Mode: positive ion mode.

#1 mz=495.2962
Large, >15%: 495.296 [C28H39N4O4+ (precursor)]	466.270 [C27H36N3O4+ (loss of CH3N)] | Small, <15%: 478.270 [C28H36N3O4+ (loss of NH3)]	155.117 [C8H15N2O+]	421.212 [C25H29N2O4+ (loss of C3H10N2)]	467.273	225.090 [C15H13O2+]	452.254 [C26H34N3O4+ (loss of C2H5N)]	112.111 [C7H14N+]	350.175
Assignment: Likely formula C28H38N4O4 ([M+H]+, ion C28H39N4O4+). Class: Macrolactams. RT = 168 s.
Possible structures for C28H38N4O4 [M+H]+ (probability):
O=C1CC2NCCCNCCCCN(CCCN1)C(=O)CCc1ccc(O)c(c1)Oc1ccc2cc1 (in silico) (0.17)
other (0.83)

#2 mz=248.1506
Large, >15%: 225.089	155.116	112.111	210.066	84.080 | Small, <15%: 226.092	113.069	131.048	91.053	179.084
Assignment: Low-mass fragments fit 112.111 C7H14N+, 84.080 C5H10N+. Often a marker: 84.080 (lysine or pipecolate immonium); isomers are possible. RT = 169 s

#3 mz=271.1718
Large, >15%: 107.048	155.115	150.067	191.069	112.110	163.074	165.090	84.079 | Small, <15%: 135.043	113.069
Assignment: Low-mass fragments fit 112.110 C7H14N+, 84.079 C5H10N+. Often a marker: 84.079 (lysine or pipecolate immonium); isomers are possible. RT = 174 s

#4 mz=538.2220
Large, >15%: 269.126	368.197	270.131	191.069 [C11H11O3+]	116.069 [C5H10NO2+] | Small, <15%: 412.187	206.116 [C12H16NO2+]	396.191	458.260 [C25H36N3O5+ (loss of SO3)]	120.077
Assignment: Likely formula C25H35N3O8S ([M+H]+, ion C25H36N3O8S+). A better scan would help confirm this. RT = 176 s

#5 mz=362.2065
Large, >15%: 120.079 [C8H10N+]	247.143 [C14H19N2O2+ (loss of C5H9NO2)]	116.069 [C5H10NO2+]	201.137 [C13H17N2+ (loss of C6H11NO4)] | Small, <15%: 202.122 [C13H16NO+ (loss of C6H12N2O3)]	230.116 [C14H16NO2+ (loss of C5H12N2O2)]	100.074 [C5H10NO+]	121.083	131.047 [C9H7O+]	103.053 [C8H7+]
Assignment: [M+H]+ of C19H27N3O4; a weak lead is Val-Phe-Pro, CC(C)C(N)C(=O)NC(Cc1ccccc1)C(=O)N1CCCC1C(=O)O or something close to it. Class: Carboxylic acids and derivatives. RT = 177 s.
Possible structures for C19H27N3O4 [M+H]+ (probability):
Val-Phe-Pro, CC(C)C(N)C(=O)NC(Cc1ccccc1)C(=O)N1CCCC1C(=O)O (0.07)
Phe-Val-Pro, CC(C)C(NC(=O)C(N)Cc1ccccc1)C(=O)N1CCCC1C(=O)O (0.05)
other (0.88)

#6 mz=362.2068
Large, >15%: 120.080 [C8H10N+]	263.137 [C14H19N2O3+ (loss of C5H9NO)]	247.143 [C14H19N2O2+ (loss of C5H9NO2)]	116.069 [C5H10NO2+]	70.063	201.134	345.179 [C19H25N2O4+ (loss of NH3)]	100.073 [C5H10NO+]	230.118 | Small, <15%: 202.121 [C13H16NO+ (loss of C6H12N2O3)]
Assignment: [M+H]+ of C19H27N3O4; a weak lead is Val-Phe-Pro, CC(C)C(N)C(=O)NC(Cc1ccccc1)C(=O)N1CCCC1C(=O)O or something close to it. Class: Carboxylic acids and derivatives. RT = 181 s

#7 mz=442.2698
Large, >15%: 206.116 [C12H16NO2+]	442.269 [C25H36N3O4+ (precursor)]	205.133 [C12H17N2O+] | Small, <15%: 107.048 [C7H7O+]	207.120	277.190	220.130 [C13H18NO2+]	294.217	149.059 [C9H9O2+]	425.242 [C25H33N2O4+ (loss of NH3)]
Assignment: Likely formula C25H35N3O4 ([M+H]+, ion C25H36N3O4+). Class: Phenols. RT = 186 s.
Possible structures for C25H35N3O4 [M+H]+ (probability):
NCCCCN(CCCNC(=O)CCc1ccc(O)cc1)C(=O)CCc1ccc(O)cc1 (in silico) (0.11)
O=C(CCc1ccc(O)cc1)NCCCCNCCCNC(=O)CCc1ccc(O)cc1 (in silico) (0.05)
other (0.84)

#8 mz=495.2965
Large, >15%: 495.296 [C28H39N4O4+ (precursor)]	466.270	155.117 [C8H15N2O+]	478.265 [C28H36N3O4+ (loss of NH3)] | Small, <15%: 452.259	421.216 [C24H29N4O3+ (loss of C4H10O)]	225.090 [C15H13O2+]	187.144 [C9H19N2O2+]	84.079 [C5H10N+]	129.100 [C6H13N2O+]
Assignment: Likely formula C28H38N4O4 ([M+H]+, ion C28H39N4O4+). A better scan would help confirm this. RT = 187 s.
Possible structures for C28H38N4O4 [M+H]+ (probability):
O=C1CC2NCCCNCCCCN(CCCN1)C(=O)CCc1ccc(O)c(c1)Oc1ccc2cc1 (in silico) (0.10)
other (0.90)

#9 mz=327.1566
Large, >15%: 149.058 [C9H9O2+ (loss of C11H14O2)]	161.059 [C10H9O2+ (loss of C10H14O2)]	123.042 [C7H7O2+] | Small, <15%: 277.087	297.112	280.072	184.133	110.070	239.068 [C15H11O3+ (loss of C5H12O)]	136.075
Assignment: Likely formula C20H22O4 ([M+H]+, ion C20H23O4+). RT = 191 s.
Possible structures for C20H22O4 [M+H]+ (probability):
kazinol U, CC(C)=CCc1c(C2CCc3ccc(O)cc3O2)ccc(O)c1O (0.18)
Preglabridin, CC(C)=CCc1c(O)ccc2c1OCC(c1ccc(O)cc1O)C2 (0.05)
CC(C)=CCc1c(O)ccc(C2COc3cc(O)ccc3C2)c1O (0.04)
other (0.73)

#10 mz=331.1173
Large, >15%: 149.058 [C9H9O2+ (loss of C9H10O4)]	123.043 [C7H7O2+]	161.058 [C10H9O2+ (loss of C8H10O4)] | Small, <15%: 121.062 [C8H9O+]	314.164	265.095	165.053 [C9H9O3+ (loss of C9H10O3)]	110.069	150.061	223.087
Assignment: Likely formula C18H18O6 ([M+H]+, ion C18H19O6+). RT = 193 s

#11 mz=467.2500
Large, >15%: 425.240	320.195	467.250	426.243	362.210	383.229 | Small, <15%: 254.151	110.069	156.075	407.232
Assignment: Precursor loses C2H2O to 425.240. RT = 199 s

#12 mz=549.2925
Large, >15%: 239.174 [C13H23N2O2+]	267.169 [C14H23N2O3+]	146.080 [C6H12NO3+]	263.136 [C14H19N2O3+]	259.163 [C12H23N2O4+]	116.069 [C5H10NO2+]	136.075 [C8H10NO+]	120.080 [C8H10N+]	357.144	269.127
Assignment: Likely formula C27H40N4O8 ([M+H]+, ion C27H41N4O8+). A better scan would help confirm this. RT = 208 s

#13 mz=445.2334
Large, >15%: 250.143 [C14H20NO3+ (loss of C10H13NO3)]	267.169	137.058 [C8H9O2+]	251.146 | Small, <15%: 179.069 [C10H11O3+]	268.172	445.232 [C24H33N2O6+ (precursor)]	138.061	72.081	187.142
Assignment: Tentatively JBIR-94, COc1cc(CCC(=O)NCCCCNC(=O)CCc2ccc(O)c(OC)c2)ccc1O (C24H32N2O6, [M+H]+). Class: Phenols. RT = 220 s.
Possible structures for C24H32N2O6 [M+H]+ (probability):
JBIR-94, COc1cc(CCC(=O)NCCCCNC(=O)CCc2ccc(O)c(OC)c2)ccc1O (0.67)
other (0.33)

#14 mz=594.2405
Large, >15%: 335.237	478.262	460.251	126.021 [C2H8NO3S+]	208.063 [C7H14NO4S+]	479.266	336.240	353.247	461.255	227.142
Assignment: Likely formula C26H43NO10S2 ([M+H]+, ion C26H44NO10S2+). Class: Steroids and steroid derivatives. RT = 227 s.
Possible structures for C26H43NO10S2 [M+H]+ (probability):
CC(CCC(=O)NCCS(=O)(=O)O)C1CCC2C3C(=O)CC4CC(OS(=O)(=O)O)CCC4(C)C3CC(O)C12C (in silico) (0.04)
CC(CCC(=O)NCCS(=O)(=O)O)C1CCC2C3C(OS(=O)(=O)O)CC4CC(=O)CCC4(C)C3CC(O)C12C (in silico) (0.03)
CC(CCC(=O)NCCS(=O)(=O)O)C1CCC2C3C(O)CC4CC(=O)CCC4(C)C3CC(OS(=O)(=O)O)C12C (in silico) (0.03)
other (0.90)

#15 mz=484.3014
Large, >15%: 484.301 [C24H42N3O7+ (precursor)]	233.163 [C14H21N2O+]	156.075 [C6H10N3O2+]	110.070 [C5H8N3+]	438.296 [C23H40N3O5+ (loss of CH2O2)]	120.079 [C8H10N+]	116.070 [C5H10NO2+]	261.161 [C20H21+] | Small, <15%: 466.293	482.284
Assignment: Ion formula probably C24H42N3O7+. A better scan would help confirm this. RT = 228 s

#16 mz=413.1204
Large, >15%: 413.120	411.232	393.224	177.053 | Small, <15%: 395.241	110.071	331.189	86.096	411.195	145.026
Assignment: Low-mass fragments fit 86.096 C5H12N+. RT = 231 s

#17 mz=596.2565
Large, >15%: 462.267	337.252	463.270	319.241 | Small, <15%: 126.020 [C2H8NO3S+]	338.255	227.142	208.062 [C7H14NO4S+]	480.277	464.268
Assignment: [M+H]+ of C26H45NO10S2; a weak lead is 3-Sulfocholyltaurine, CC(CCC(=O)NCCS(=O)(=O)O)C1CCC2C3C(O)CC4CC(OS(=O)(=O)O)CCC4(C)C3CC(O)C12C or something close to it. Class: Steroids and steroid derivatives. RT = 232 s.
Possible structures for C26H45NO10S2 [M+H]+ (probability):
3-Sulfocholyltaurine, CC(CCC(=O)NCCS(=O)(=O)O)C1CCC2C3C(O)CC4CC(OS(=O)(=O)O)CCC4(C)C3CC(O)C12C (0.40)
CC(CCC(=O)NCCS(=O)(=O)O)C1CCC2C3C(OS(=O)(=O)O)CC4CC(O)CCC4(C)C3CC(O)C12C (0.13)
CC(CCC(=O)NCCS(=O)(=O)O)C1CCC2C3C(OS(=O)(=O)O)C(O)C4CC(O)CCC4(C)C3CCC12C (0.06)
other (0.41)

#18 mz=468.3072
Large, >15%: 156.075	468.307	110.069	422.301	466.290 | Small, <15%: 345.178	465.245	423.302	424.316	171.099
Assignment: Precursor loses CH2O2 to 422.301. Formula candidates: C24H42N3O6+ (score 0.17, explains 81%). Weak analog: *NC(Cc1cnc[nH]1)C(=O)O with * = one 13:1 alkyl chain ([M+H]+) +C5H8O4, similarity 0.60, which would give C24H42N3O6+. RT = 237 s

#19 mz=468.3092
Large, >15%: 468.306 [C24H42N3O6+ (precursor)]	110.070 [C5H8N3+]	156.075 [C6H10N3O2+]	147.054 [C8H7N2O+]	466.294	422.303	119.059 [C7H7N2+] | Small, <15%: 465.299	180.100 [C10H14NO2+]	465.259
Assignment: The ion is C24H42N3O6+. A better scan would help confirm this. RT = 239 s.
Possible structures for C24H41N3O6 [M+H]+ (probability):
O=C(O)CCCCCCCCCCCCCCCC(O)C(=O)NC(Cc1cnc[nH]1)C(=O)O (in silico) (0.08)
CCCCCCCCC1OOC(CCCCCCCC(=O)NC(Cc2cnc[nH]2)C(=O)O)O1 (in silico) (0.04)
other (0.88)

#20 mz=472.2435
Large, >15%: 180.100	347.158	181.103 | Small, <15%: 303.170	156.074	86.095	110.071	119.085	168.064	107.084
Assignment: Low-mass fragments fit 119.085 C9H11+, 86.095 C5H12N+. RT = 246 s

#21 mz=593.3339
Large, >15%: 344.172 [C22H22N3O+]	343.165	593.334 [C33H45N4O6+ (precursor)]	345.176	468.249 [C31H34NO3+ (loss of C2H11N3O3)]	469.256 [C28H37O6+ (loss of C5H8N4)] | Small, <15%: 470.260	346.179
Assignment: Likely formula C33H44N4O6 ([M+H]+, ion C33H45N4O6+). Class: Tetrapyrroles and derivatives. RT = 246 s.
Possible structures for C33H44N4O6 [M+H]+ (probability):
CCC1=C(C)C(Cc2[nH]c(C=C3N=C(CC4NC(=O)C(C)C4CC)C(C)=C3CCC(=O)O)c(CCC(=O)O)c2C)NC1=O (in silico) (0.16)
other (0.84)

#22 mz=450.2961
Large, >15%: 450.296 [C24H40N3O5+ (precursor)]	110.070 [C5H8N3+]	156.075 [C6H10N3O2+]	404.292 | Small, <15%: 405.290	406.305 [C23H40N3O3+ (loss of CO2)]	95.059 [C5H7N2+]	136.060 [C4H10NO4+]	112.085 [C5H10N3+]	448.285
Assignment: Likely formula C24H39N3O5 ([M+H]+, ion C24H40N3O5+). Class: Carboxylic acids and derivatives. RT = 248 s

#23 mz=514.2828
Large, >15%: 126.020 [C2H8NO3S+]	353.247	335.235	478.261 [C26H40NO5S+ (loss of 2 H2O)] | Small, <15%: 208.062 [C7H14NO4S+]	354.250	479.262	496.270 [C26H42NO6S+ (loss of H2O)]	180.102	173.130 [C13H17+]
Assignment: Likely formula C26H43NO7S ([M+H]+, ion C26H44NO7S+). Class: Steroids and steroid derivatives. RT = 249 s.
Possible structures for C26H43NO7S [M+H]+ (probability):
CC(CCC(=O)NCCS(=O)(=O)O)C1CCC2C3C(=O)C(O)C4CC(O)CCC4(C)C3CCC12C (in silico) (0.12)
7-oxo-taurodeoxycholate, CC(CCC(=O)NCCS(=O)(=O)O)C1CCC2C3C(=O)CC4CC(O)CCC4(C)C3CC(O)C12C (0.05)
other (0.83)

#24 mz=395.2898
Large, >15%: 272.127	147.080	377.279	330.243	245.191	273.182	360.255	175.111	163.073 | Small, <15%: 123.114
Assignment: Precursor loses H2O to 377.279. RT = 283 s

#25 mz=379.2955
Large, >15%: 379.293 [C22H39N2O3+ (precursor)]	95.084 [C7H11+]	151.073 [C9H11O2+]	109.101 [C8H13+]	105.069 [C8H9+]	175.074 [C11H11O2+]	161.093 [C11H13O+]	119.085 [C9H11+]	377.227	273.185
Assignment: Ion formula probably C22H39N2O3+. A better scan would help confirm this. RT = 283 s

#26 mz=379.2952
Large, >15%: 344.258 [C22H34NO2+ (loss of H2O + NH3)]	361.283 [C22H37N2O2+ (loss of H2O)]	379.295 [C22H39N2O3+ (precursor)]	245.189 [C17H25O+ (loss of C5H14N2O2)]	147.080 [C10H11O+]	163.073 [C10H11O2+]	175.074 [C11H11O2+]	362.282	273.183	345.259
Assignment: Likely formula C22H38N2O3 ([M+H]+, ion C22H39N2O3+). RT = 289 s

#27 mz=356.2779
Large, >15%: 310.274 [C19H36NO2+ (loss of CH2O2)]	292.264	354.158	311.276 | Small, <15%: 173.132 [C13H17+ (loss of C7H21NO4)]	95.084 [C7H11+]	293.249	109.100 [C8H13+]	145.100 [C11H13+]	123.116 [C9H15+]
Assignment: Likely formula C20H37NO4 ([M+H]+, ion C20H38NO4+). RT = 303 s.
Possible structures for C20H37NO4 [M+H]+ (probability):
NC(CCCCCCCCC=CCCCCCCCC(=O)O)C(=O)O (in silico) (0.15)
18-(carboxymethylamino)octadec-9-enoic acid, O=C(O)CCCCCCCC=CCCCCCCCCNCC(=O)O (0.11)
other (0.74)

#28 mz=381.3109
Large, >15%: 346.274	363.299 [C22H39N2O2+ (loss of H2O)]	151.074 [C9H11O2+]	275.200	163.073 [C10H11O2+]	292.226 [C18H30NO2+ (loss of C4H11NO)]	347.279	350.305	175.108 [C7H15N2O3+]	257.190
Assignment: Ion formula probably C22H41N2O3+. RT = 304 s

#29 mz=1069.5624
Large, >15%: 423.362 [C30H47O+]	424.366	145.048 [C6H9O4+]	405.352 [C23H49O5+] | Small, <15%: 567.404	127.037 [C6H7O3+]	217.194 [C16H25+]	147.063 [C6H11O4+]	599.392	141.017 [C6H5O4+]
Assignment: Likely Soyasaponin bg, CC1=C(O)C(=O)CC(OC2CC(C)(C)CC3C4=CCC5C6(C)CCC(OC7OC(C(=O)O)C(O)C(O)C7OC7OC(CO)C(O)C(O)C7OC7OC(C)C(O)C(O)C7O)C(C)(CO)C6CCC5(C)C4(C)CCC23C)O1 or a close isomer (C54H84O21, [M+H]+). RT = 336 s.
Possible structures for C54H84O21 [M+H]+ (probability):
Soyasaponin bg, CC1=C(O)C(=O)CC(OC2CC(C)(C)CC3C4=CCC5C6(C)CCC(OC7OC(C(=O)O)C(O)C(O)C7OC7OC(CO)C(O)C(O)C7OC7OC(C)C(O)C(O)C7O)C(C)(CO)C6CCC5(C)C4(C)CCC23C)O1 (0.72)
other (0.28)

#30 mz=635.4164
Large, >15%: 141.017 [C6H5O4+]	423.361 [C30H47O+]	203.179 [C15H23+]	441.372 [C30H49O2+ (loss of C6H10O7)]	424.365	217.193 [C16H25+]	189.163 [C14H21+]	201.162 [C15H21+]	161.131 [C12H17+]	149.132 [C11H17+]
Assignment: Likely formula C36H58O9 ([M+H]+, ion C36H59O9+). RT = 346 s.
Possible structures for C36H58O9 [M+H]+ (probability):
soyasapogenol B 3-O-beta-glucuronide, CC1(C)CC(O)C2(C)CCC3(C)C(=CCC4C5(C)CCC(OC6OC(C(=O)O)C(O)C(O)C6O)C(C)(CO)C5CCC43C)C2C1 (0.17)
other (0.83)

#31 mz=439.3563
Large, >15%: 299.258	189.162 [C14H21+]	149.131 [C11H17+]	203.179 [C15H23+]	201.162 [C15H21+]	175.145 [C13H19+]	147.116 [C11H15+]	173.132 [C13H17+]	123.115 [C9H15+]	107.084 [C8H11+]
Assignment: The ion is C30H47O2+. Class: Prenol lipids. RT = 359 s

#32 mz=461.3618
Large, >15%: 189.162 [C14H21+]	367.299 [C26H39O+ (loss of C3H10O3)]	419.215	159.116 [C12H15+]	161.131 [C12H17+]	175.147 [C13H19+]	173.131 [C13H17+]	425.342	147.114 [C11H15+]	201.161 [C15H21+]
Assignment: Ion formula probably C29H49O4+. RT = 365 s

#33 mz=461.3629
Large, >15%: 419.216	299.258 [C18H35O3+ (loss of C11H14O)]	367.299 [C26H39O+ (loss of C3H10O3)]	175.147 [C13H19+]	159.116 [C12H15+]	195.001	119.084 [C9H11+]	161.130 [C12H17+]	147.115 [C11H15+]	177.162 [C13H21+]
Assignment: Ion formula probably C29H49O4+. RT = 367 s

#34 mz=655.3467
Large, >15%: 655.345 [C35H52NaO10+ (precursor)]	479.313 | Small, <15%: 480.314	637.342	481.322	652.436	159.116 [C12H15+]	341.208	653.356	357.161
Assignment: Likely formula C35H52O10 ([M+Na]+, ion C35H52NaO10+). RT = 371 s

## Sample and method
Species: Mus musculus
Mass spectrometer: maXis
Health: healthy
Material: feces
Time: day 15
Treatment: Salmonella infection
Extract: 50% methanol
Sex: male
Method: C18 reverse phase, positive ESI, Bruker maXis Impact
Study: SEED - Mouse Fecal Samples
Keywords: mouse, fecal, CMI, SEED
